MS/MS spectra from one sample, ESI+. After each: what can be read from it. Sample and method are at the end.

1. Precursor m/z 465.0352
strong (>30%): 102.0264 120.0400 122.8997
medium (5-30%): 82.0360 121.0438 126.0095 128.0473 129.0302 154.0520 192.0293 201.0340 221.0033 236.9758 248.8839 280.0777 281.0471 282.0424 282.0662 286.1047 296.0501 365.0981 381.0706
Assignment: Reads as inorganic or metal-containing ion. A better scan would help confirm this. It comes off at 0.3 min.

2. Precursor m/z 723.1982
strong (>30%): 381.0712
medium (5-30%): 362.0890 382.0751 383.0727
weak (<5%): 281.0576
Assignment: Candidate ion formulas, none certain: C23H40N4O20P+ (100% of fragment height). It comes off at 0.3 min.

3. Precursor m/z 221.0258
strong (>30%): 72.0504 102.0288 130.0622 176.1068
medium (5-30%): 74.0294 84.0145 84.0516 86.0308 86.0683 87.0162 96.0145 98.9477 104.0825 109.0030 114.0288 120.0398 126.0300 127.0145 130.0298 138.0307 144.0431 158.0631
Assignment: Unknown. It comes off at 0.4 min.

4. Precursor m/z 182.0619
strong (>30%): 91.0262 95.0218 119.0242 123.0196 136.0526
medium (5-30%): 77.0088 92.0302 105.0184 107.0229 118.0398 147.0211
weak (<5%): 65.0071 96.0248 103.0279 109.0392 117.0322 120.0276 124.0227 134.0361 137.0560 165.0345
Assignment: No confident match or formula. It comes off at 0.4 min.

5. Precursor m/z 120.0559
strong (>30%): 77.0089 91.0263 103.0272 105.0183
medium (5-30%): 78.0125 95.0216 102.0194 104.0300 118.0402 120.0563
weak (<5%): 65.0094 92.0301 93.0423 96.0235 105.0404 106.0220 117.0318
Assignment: No annotation. It comes off at 0.6 min.

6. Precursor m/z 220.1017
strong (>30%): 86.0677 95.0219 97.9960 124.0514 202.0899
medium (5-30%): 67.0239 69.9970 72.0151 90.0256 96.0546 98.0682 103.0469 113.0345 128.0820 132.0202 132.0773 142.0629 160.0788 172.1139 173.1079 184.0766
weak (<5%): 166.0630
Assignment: Precursor loses H2O to 202.0899. It comes off at 0.6 min.

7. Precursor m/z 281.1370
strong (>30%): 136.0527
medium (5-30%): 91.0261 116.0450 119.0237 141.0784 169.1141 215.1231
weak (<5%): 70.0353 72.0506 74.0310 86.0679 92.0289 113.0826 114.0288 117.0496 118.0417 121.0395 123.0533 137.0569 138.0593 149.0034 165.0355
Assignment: Tentative composition C11H17N6O3+. It comes off at 0.8 min.
Peak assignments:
  116.0450: C3H6N3O2+ (C8H11N3O lost)

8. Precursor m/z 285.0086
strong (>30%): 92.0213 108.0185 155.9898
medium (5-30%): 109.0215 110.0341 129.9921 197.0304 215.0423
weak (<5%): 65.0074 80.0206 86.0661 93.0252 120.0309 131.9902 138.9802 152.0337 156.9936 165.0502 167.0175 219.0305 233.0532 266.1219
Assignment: No confident match or formula. It comes off at 2.8 min.

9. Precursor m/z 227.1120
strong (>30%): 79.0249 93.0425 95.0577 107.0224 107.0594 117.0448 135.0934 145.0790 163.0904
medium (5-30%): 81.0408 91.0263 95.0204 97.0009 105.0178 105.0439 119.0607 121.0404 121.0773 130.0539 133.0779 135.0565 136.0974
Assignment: By mass alone: 105.0439 C6H5N2+. It comes off at 3.5 min.

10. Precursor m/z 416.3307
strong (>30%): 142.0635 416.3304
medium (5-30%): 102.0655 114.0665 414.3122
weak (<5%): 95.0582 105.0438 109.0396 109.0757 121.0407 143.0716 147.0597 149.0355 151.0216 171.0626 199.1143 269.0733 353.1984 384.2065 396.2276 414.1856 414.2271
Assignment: By mass alone: 109.0757 C6H9N2+, 109.0396 C5H5N2O+, 102.0655 C3H8N3O+. It comes off at 3.6 min.

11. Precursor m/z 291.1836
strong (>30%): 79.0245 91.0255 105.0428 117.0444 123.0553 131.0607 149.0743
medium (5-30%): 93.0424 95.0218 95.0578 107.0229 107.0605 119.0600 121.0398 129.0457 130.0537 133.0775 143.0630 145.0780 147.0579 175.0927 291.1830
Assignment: By mass alone: 131.0607 C8H7N2+, 123.0553 C6H7N2O+, 119.0600 C7H7N2+, 117.0444 C7H5N2+, 107.0605 C6H7N2+. It comes off at 3.7 min.

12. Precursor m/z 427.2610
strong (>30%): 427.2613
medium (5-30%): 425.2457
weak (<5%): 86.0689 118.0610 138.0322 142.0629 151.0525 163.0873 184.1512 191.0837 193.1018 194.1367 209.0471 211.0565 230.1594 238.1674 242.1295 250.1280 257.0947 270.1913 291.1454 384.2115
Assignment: Unassigned. It comes off at 3.7 min.

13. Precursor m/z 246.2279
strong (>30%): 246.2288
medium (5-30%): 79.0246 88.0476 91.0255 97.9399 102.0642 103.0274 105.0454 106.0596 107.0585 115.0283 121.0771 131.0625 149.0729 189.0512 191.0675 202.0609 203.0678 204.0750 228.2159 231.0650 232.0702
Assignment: Precursor loses H2O to 228.2159. It comes off at 3.8 min.

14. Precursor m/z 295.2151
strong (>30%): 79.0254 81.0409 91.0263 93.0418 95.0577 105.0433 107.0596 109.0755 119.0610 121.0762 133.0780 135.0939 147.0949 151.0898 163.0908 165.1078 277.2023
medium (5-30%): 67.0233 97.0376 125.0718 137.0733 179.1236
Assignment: By mass alone: 121.0762 C7H9N2+, 109.0755 C6H9N2+, 107.0596 C6H7N2+. It comes off at 3.8 min.

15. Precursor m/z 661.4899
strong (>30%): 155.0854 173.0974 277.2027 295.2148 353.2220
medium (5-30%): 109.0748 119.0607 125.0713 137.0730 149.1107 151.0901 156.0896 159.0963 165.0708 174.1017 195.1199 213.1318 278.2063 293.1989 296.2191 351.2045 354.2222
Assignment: By mass alone: 155.0854 C12H11+, 125.0713 C6H9N2O+, 119.0607 C7H7N2+. It comes off at 3.8 min.

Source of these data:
Sample origin: Hydnum umbilicatum
Acquired on: impact HD
Setting: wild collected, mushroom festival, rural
Extract: methanol
Material: mushroom fruiting body tissue
Dataset: Mount Pisgah Mushrooms 2019 Samples
Accession: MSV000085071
